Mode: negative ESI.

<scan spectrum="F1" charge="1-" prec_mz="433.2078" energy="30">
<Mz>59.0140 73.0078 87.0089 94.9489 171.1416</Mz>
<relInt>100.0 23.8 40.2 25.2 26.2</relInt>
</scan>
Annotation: Composition C20H33O10-; not identified further. This scan alone may not settle the call. Estimated probability 0.96. Eluted at 28.6 min.
Annotated peaks: 87.0089 C3H3O3-; 59.0140 C2H3O2-

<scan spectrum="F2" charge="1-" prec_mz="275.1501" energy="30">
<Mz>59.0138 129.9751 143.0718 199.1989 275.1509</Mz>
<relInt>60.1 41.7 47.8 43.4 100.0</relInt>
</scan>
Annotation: Tentative composition C13H23O6-. Estimated probability 0.69. Eluted at 28.6 min.
Annotated peaks: 275.1509 C13H23O6- (precursor); 143.0718 C7H11O3-; 59.0138 C2H3O2-

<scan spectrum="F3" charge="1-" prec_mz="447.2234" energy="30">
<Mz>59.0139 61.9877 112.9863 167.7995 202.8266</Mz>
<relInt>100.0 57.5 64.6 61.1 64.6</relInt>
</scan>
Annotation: Tentative composition C21H35O10-. This scan alone may not settle the call. Some main peaks are unassigned, so the spectrum may be mixed. Eluted at 28.6 min.

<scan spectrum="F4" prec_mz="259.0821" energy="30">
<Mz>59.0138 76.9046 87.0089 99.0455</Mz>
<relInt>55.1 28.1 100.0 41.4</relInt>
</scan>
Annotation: C11H15O7-; most likely C11H16O7 as [M-H]-. No structure assigned. Estimated probability 0.70. The spectrum may be mixed. Eluted at 28.6 min.
Annotated peaks: 99.0455 C5H7O2-; 87.0089 C3H3O3-; 59.0138 C2H3O2-
Structure candidates for C11H16O7 [M-H]-, most likely first: CC(=O)C1(O)OC(C)C(O)(C(C)=O)C1(O)C(C)=O, p=0.05; CC(=O)OC1C(C)OC(O)(C(C)=O)C1(O)C(C)=O, p=0.05; 5,5-diacetyl-2,3,4-trihydroxy-6-oxoheptanal, CC(=O)C(C(C)=O)(C(C)=O)C(O)C(O)C(O)C=O, p=0.05; none of these, p=0.85

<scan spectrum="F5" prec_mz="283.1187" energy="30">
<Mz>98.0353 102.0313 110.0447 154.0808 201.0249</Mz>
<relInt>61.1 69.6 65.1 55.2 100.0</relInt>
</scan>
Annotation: Tentative composition C14H19O6-. This scan alone may not settle the call. The spectrum may be mixed. Eluted at 28.6 min.

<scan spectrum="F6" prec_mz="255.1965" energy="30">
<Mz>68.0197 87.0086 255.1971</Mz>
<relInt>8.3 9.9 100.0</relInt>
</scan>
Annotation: Tentative composition C15H27O3-. This scan alone may not settle the call. Estimated probability 0.88. The spectrum may be mixed. Eluted at 28.6 min.
Annotated peaks: 255.1971 C15H27O3- (precursor); 87.0086 C3H3O3-

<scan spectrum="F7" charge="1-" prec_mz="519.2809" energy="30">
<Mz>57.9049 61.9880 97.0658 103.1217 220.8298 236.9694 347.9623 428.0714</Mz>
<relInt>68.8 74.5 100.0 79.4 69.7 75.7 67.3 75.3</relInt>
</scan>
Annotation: Tentative composition C25H43O11-. This ion alone may not settle the call. Some main peaks are unassigned, so the spectrum may be mixed. The spectrum may be mixed. Eluted at 28.6 min.

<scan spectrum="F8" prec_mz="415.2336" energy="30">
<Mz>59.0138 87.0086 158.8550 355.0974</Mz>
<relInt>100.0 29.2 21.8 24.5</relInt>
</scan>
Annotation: Tentative composition C21H35O8-. Estimated probability 0.54. The spectrum may be mixed. Eluted at 28.6 min.
Annotated peaks: 87.0086 C3H3O3-; 59.0138 C2H3O2-
Structure candidates for C20H34O6 [M+HCOO]-, most likely first: Platenolide II, CCC1CC(C)C(O)C=CC=CCC(C)OC(=O)CC(O)C(OC)C1O, p=0.26; none of these, p=0.74

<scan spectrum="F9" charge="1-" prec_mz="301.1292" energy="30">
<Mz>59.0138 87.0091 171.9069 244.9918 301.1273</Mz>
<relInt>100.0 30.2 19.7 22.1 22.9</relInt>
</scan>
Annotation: Tentative composition C14H21O7-. Estimated probability 0.80. The spectrum may be mixed. Eluted at 28.6 min.
Annotated peaks: 301.1273 C14H21O7- (precursor); 87.0091 C3H3O3-; 59.0138 C2H3O2-

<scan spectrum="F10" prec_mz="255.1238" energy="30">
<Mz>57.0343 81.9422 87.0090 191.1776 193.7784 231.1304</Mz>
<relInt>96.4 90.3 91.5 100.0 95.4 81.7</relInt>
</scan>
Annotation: Tentative composition C13H19O5-. This scan alone may not settle the call. The spectrum may be mixed. Eluted at 28.6 min.

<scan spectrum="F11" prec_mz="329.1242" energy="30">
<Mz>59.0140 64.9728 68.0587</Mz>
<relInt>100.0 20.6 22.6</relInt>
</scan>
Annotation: Composition C15H21O8-; not identified further. This scan alone may not settle the call. Estimated probability 0.94. The spectrum may be mixed. Eluted at 28.6 min.
Annotated peaks: 59.0140 C2H3O2-

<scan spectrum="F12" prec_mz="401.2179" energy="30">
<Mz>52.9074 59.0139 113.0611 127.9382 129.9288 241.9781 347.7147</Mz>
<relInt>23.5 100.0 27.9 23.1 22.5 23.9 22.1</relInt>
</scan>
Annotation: Tentative composition C20H33O8-. Estimated probability 0.78. The spectrum may be mixed. Eluted at 28.6 min.
Annotated peaks: 113.0611 C6H9O2-; 59.0139 C2H3O2-

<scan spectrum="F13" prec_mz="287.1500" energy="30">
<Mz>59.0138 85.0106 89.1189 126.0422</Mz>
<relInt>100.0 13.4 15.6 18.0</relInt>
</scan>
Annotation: Tentative composition C14H23O6-. Estimated probability 0.72. The spectrum may be mixed. Eluted at 28.6 min.
Annotated peaks: 59.0138 C2H3O2-

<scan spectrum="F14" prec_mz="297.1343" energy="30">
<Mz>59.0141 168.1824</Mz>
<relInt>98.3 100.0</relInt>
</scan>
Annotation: Tentative composition C15H21O6-. This scan alone may not settle the call. The spectrum may be mixed. Eluted at 28.6 min.

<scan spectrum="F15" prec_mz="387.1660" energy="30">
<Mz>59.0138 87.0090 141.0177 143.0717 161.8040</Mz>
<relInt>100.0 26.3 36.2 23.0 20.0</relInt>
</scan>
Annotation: Tentative composition C18H27O9-. Estimated probability 0.57. The spectrum may be mixed. Eluted at 28.6 min.
Annotated peaks: 143.0717 C7H11O3-; 87.0090 C3H3O3-; 59.0138 C2H3O2-

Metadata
Species: Caenorhabditis elegans
Mass spectrometer: Thermo Orbitrap ID-X Tribrid
Study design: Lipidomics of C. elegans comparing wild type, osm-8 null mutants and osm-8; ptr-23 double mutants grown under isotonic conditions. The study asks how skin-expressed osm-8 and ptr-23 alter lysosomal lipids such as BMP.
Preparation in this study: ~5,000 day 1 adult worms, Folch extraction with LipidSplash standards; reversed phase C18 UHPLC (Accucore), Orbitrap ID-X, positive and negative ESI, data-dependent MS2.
Medium: NGM plates with OP50, 51 mM NaCl
Method: negative mode lipidomics, C18
Material: whole worms (day 1 adults)
Genotype: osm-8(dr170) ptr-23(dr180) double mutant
Time: day 1 adult
Dataset: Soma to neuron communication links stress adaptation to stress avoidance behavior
